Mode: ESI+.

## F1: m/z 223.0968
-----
149.023; I=999 C8H5O3+ (C4H10O lost)
177.055; I=209 C10H9O3+ (C2H6O lost)
183.104; I=127
196.112; I=80
140.961; I=40
-----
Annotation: [M+H]+ of C12H14O4, probably Diethyl phthalate, CCOC(=O)c1ccccc1C(=O)OCC. Likely class: Benzene and substituted derivatives. Elutes at 49.5 min.
Possible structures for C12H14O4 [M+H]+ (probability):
  Diethyl phthalate, CCOC(=O)c1ccccc1C(=O)OCC 79%
  3,3-diethoxy-2-benzofuran-1-one, CCOC1(OCC)OC(=O)c2ccccc21 7%
  ethyl 2-hydroxy-3-propanoylbenzoate, CCOC(=O)c1cccc(C(=O)CC)c1O 4%
  none of these 10%

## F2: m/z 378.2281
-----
332.222; I=999 C20H30NO3+ (CH2O2 lost)
360.217; I=705 C21H30NO4+ (H2O lost)
378.228; I=700 precursor
304.227; I=565 C19H30NO2+ (C2H2O3 lost)
314.211; I=367 C20H28NO2+ (CH2O2 + H2O lost)
286.215; I=190
342.205; I=156
169.076; I=140
316.226; I=101
91.877; I=88
218.899; I=81
164.107; I=76 C10H14NO+
370.408; I=67
214.936; I=66
-----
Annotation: Ion C21H32NO5+, likely [M+H]+ of C21H31NO5; structure open. Elutes at 49.1 min.

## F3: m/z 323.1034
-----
263.081; I=999 C16H11N2O2+ (C2H4O2 lost)
309.087; I=908 C17H13N2O4+ (CH2 lost)
281.092; I=907 C16H13N2O3+ (C2H2O lost)
323.103; I=291 precursor
291.077; I=49 C17H11N2O3+ (CH4O lost)
-----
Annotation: [M+H]+ of C18H14N2O4; best candidate, uncertain: COC(=O)c1cc2c([nH]c3ccccc32)c(-c2ccc(CO)o2)n1. Elutes at 49.0 min.
Possible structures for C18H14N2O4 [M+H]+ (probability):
  COC(=O)c1cc2c([nH]c3ccccc32)c(-c2ccc(CO)o2)n1 64%
  none of these 36%

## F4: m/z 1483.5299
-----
159.092; I=999 C10H11N2+
130.065; I=254 C9H8N+
122.060; I=251 C7H8NO+
423.203; I=205
305.077; I=200 C14H13N2O6+
681.252; I=149
566.225; I=143
225.102; I=123 C14H13N2O+
451.198; I=98
316.130; I=96
265.119; I=94
132.081; I=89 C9H10N+
237.087; I=87 C11H13N2O4+
270.124; I=87 C15H16N3O2+
-----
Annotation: [M+H]+ of C66H78N14O26; a weak lead is CCCC1OC1C(=O)NC(CO)C(=O)NC1C(=O)NC(Cc2c[nH]c3ccccc23)C(=O)NC(CC(=O)O)C(=O)NC(CC(=O)O)C(=O)NC(c2ccc(O)cc2)C(=O)NC(CC(=O)O)C(=O)NCC(=O)NC(C(O)C(N)=O)C(=O)NC(CCC(=O)O)C(=O)NC(Cc2c[nH]c3ccccc23)C(=O)OC1C or something close to it. Likely class: Peptidomimetics. Elutes at 49.5 min.
Possible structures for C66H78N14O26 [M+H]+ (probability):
  CCCC1OC1C(=O)NC(CO)C(=O)NC1C(=O)NC(Cc2c[nH]c3ccccc23)C(=O)NC(CC(=O)O)C(=O)NC(CC(=O)O)C(=O)NC(c2ccc(O)cc2)C(=O)NC(CC(=O)O)C(=O)NCC(=O)NC(C(O)C(N)=O)C(=O)NC(CCC(=O)O)C(=O)NC(Cc2c[nH]c3ccccc23)C(=O)OC1C 24%
  none of these 76%

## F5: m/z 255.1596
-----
195.138; I=999 C12H19O2+ (C2H4O2 lost)
149.133; I=123 C11H17+
139.075; I=116 C8H11O2+
109.101; I=102 C8H13+
255.158; I=90 precursor
137.096; I=83 C9H13O+
91.884; I=65
193.159; I=63 C13H21O+ (CH2O3 lost)
57.071; I=62 C4H9+
227.076; I=60
139.883; I=59
167.896; I=52
87.037; I=49
-----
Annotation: Ion C14H23O4+, likely [M+H]+ of C14H22O4; structure open. Elutes at 49.0 min.

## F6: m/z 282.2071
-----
240.196; I=999 C14H26NO2+ (C2H2O lost)
222.185; I=483 C14H24NO+ (C2H4O2 lost)
223.169; I=311 C14H23O2+ (C2H5NO lost)
205.158; I=279 C14H21O+ (C2H7NO2 lost)
169.076; I=232
194.189; I=157
177.164; I=156 C13H21+
214.121; I=134
154.052; I=80
165.127; I=77 C11H17O+
202.239; I=65
-----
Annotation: Best ion formula, uncertain: C16H28NO3+. Elutes at 49.5 min.

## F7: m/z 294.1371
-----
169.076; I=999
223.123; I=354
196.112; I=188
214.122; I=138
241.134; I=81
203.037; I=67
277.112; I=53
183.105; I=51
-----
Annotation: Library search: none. Tentative formulas, best first: C14H21N3O2P+ (score 0.10, explains 66%). Elutes at 49.2 min.

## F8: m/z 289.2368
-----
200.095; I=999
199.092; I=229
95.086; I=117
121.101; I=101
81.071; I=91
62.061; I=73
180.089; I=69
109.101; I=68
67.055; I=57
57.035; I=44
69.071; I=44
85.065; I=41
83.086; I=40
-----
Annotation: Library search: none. No confident formula. Elutes at 49.5 min.

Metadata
Species: Streptomyces coelicolor
Mass spectrometer: Diones UltiMate 3000
Preparation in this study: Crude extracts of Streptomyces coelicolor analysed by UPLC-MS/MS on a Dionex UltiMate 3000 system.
Data set: Streptomyces data August 2019
Keywords: Streptomyces
